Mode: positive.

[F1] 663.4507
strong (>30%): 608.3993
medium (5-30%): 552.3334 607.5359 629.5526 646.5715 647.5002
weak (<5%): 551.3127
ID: Likely Tris(2,4-di-tert-butylphenyl)phosphate, CC(C)(C)c1ccc(OP(=O)(Oc2ccc(C(C)(C)C)cc2C(C)(C)C)Oc2ccc(C(C)(C)C)cc2C(C)(C)C)c(C(C)(C)C)c1 (C42H63O4P, [M+H]+). Class: Organic phosphoric acids and derivatives. This scan alone may not settle the call. Eluted at 1497 s.
Annotated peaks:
608.3993 = C38H57O4P+•
552.3334 = C34H49O4P+•
Ranked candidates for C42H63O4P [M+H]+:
Tris(2,4-di-tert-butylphenyl)phosphate, CC(C)(C)c1ccc(OP(=O)(Oc2ccc(C(C)(C)C)cc2C(C)(C)C)Oc2ccc(C(C)(C)C)cc2C(C)(C)C)c(C(C)(C)C)c1 77%
none of these 23%

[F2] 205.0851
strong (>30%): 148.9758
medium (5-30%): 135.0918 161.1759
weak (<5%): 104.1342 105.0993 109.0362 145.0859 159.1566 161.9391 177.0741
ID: Tentative composition C12H13O3+. This scan alone may not settle the call. Some main peaks are unassigned, so the spectrum may be mixed. Eluted at 1601 s.

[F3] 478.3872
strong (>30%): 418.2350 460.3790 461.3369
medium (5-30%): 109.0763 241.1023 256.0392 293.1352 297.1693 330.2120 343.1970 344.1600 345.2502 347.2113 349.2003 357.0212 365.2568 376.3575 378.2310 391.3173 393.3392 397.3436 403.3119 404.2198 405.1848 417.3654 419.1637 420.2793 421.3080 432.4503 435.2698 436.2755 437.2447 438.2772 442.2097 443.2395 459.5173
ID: Tentative composition C29H52NO4+. Some main peaks are unassigned, so the spectrum may be mixed. Eluted at 1586 s.

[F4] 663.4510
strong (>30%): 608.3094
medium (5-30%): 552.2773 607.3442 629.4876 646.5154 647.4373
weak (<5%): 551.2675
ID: The ion is C42H64O4P+. This scan alone may not settle the call. Some main peaks are unassigned, so the spectrum may be mixed. Eluted at 1541 s.

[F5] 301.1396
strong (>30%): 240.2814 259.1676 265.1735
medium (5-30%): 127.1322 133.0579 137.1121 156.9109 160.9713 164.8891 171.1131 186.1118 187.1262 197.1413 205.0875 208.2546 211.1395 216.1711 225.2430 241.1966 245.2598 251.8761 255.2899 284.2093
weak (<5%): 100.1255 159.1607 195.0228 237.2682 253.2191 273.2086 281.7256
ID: Tentative composition C16H22NaO4+. This scan alone may not settle the call. Eluted at 1519 s.

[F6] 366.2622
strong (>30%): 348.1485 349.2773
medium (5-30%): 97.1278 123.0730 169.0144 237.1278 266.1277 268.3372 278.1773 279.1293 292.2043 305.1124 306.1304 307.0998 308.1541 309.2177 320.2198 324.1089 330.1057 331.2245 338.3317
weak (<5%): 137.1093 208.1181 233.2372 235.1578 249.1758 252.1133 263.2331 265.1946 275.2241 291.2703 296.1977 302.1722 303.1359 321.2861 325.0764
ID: Mass differences fit H2O + NH3 to 331.2245, C2H6O to 320.2198. No confident formula. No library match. Eluted at 1681 s.

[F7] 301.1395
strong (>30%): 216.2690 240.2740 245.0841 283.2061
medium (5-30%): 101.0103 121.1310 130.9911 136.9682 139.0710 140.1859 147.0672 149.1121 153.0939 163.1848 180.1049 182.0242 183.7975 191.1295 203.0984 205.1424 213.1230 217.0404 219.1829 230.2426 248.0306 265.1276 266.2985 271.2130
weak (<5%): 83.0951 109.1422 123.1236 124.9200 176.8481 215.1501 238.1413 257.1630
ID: Tentative composition C16H22NaO4+. This scan alone may not settle the call. Eluted at 1561 s.

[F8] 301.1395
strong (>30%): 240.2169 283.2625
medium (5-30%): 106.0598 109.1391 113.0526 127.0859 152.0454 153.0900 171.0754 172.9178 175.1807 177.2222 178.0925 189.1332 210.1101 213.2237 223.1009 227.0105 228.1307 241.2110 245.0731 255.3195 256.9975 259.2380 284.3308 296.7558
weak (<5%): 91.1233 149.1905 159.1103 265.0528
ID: Tentative composition C16H22NaO4+. This scan alone may not settle the call. Eluted at 1478 s.

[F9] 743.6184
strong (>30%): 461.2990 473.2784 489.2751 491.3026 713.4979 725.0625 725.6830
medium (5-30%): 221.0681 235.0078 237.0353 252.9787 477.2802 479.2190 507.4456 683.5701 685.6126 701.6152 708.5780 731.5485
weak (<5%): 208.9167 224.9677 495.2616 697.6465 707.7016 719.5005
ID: Tentative composition C47H83O6+. Some main peaks are unassigned, so the spectrum may be mixed. Eluted at 1559 s.

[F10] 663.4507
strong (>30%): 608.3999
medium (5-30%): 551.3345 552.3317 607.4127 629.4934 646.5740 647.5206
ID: Tentative composition C42H64O4P+. Eluted at 1607 s.
Annotated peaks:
608.3999 = C38H57O4P+•
Ranked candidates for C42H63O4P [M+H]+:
Tris(2,4-di-tert-butylphenyl)phosphate, CC(C)(C)c1ccc(OP(=O)(Oc2ccc(C(C)(C)C)cc2C(C)(C)C)Oc2ccc(C(C)(C)C)cc2C(C)(C)C)c(C(C)(C)C)c1 28%
none of these 72%

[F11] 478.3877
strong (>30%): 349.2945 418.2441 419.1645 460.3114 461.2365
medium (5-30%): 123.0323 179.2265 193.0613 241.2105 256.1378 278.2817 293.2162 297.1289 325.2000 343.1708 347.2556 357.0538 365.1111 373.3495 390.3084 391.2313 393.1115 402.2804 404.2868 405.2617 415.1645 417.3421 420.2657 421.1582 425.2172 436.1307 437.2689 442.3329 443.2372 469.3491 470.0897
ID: Tentative composition C29H52NO4+. This scan alone may not settle the call. Some main peaks are unassigned, so the spectrum may be mixed. Eluted at 1530 s.

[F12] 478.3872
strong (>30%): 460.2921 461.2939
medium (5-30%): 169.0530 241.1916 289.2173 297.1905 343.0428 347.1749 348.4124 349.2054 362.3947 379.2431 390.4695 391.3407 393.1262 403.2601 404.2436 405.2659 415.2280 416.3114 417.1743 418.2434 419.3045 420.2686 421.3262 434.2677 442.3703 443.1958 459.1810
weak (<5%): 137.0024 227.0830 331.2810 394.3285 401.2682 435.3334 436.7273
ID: Tentative composition C29H52NO4+. This scan alone may not settle the call. Some main peaks are unassigned, so the spectrum may be mixed. Eluted at 1692 s.

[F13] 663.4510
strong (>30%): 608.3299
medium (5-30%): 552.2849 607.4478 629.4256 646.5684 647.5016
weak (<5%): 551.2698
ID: The ion is C42H64O4P+. This scan alone may not settle the call. Some main peaks are unassigned, so the spectrum may be mixed. Eluted at 1696 s.

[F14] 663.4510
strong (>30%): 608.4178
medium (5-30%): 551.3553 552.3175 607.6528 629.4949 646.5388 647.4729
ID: Likely Tris(2,4-di-tert-butylphenyl)phosphate, CC(C)(C)c1ccc(OP(=O)(Oc2ccc(C(C)(C)C)cc2C(C)(C)C)Oc2ccc(C(C)(C)C)cc2C(C)(C)C)c(C(C)(C)C)c1 (C42H63O4P, [M+H]+). This scan alone may not settle the call. Eluted at 1572 s.
Ranked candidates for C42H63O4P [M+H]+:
Tris(2,4-di-tert-butylphenyl)phosphate, CC(C)(C)c1ccc(OP(=O)(Oc2ccc(C(C)(C)C)cc2C(C)(C)C)Oc2ccc(C(C)(C)C)cc2C(C)(C)C)c(C(C)(C)C)c1 77%
none of these 23%

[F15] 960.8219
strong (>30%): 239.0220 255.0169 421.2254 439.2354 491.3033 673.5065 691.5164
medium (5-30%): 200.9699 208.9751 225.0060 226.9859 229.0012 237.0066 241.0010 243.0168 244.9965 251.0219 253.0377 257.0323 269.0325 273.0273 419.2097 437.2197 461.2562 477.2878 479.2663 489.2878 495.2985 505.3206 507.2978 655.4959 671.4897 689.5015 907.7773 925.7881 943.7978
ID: Mass differences fit NH3 to 943.7978, H2O + NH3 to 925.7881. No confident formula. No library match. Eluted at 1663 s.

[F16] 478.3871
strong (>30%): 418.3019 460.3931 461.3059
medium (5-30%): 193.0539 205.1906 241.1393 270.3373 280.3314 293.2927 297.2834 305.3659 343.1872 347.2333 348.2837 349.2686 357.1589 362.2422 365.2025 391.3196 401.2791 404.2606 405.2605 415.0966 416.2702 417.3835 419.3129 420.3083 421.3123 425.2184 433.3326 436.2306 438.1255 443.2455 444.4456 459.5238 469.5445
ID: Tentative composition C29H52NO4+. This scan alone may not settle the call. Some main peaks are unassigned, so the spectrum may be mixed. Eluted at 1638 s.

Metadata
MS platform: LTQ Velos ETD
Study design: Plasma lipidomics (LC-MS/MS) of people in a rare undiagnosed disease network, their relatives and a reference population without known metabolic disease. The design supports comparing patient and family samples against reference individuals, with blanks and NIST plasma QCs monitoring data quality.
Sample: method: LC-MS/MS lipidomics positive mode; run type: blank
Title: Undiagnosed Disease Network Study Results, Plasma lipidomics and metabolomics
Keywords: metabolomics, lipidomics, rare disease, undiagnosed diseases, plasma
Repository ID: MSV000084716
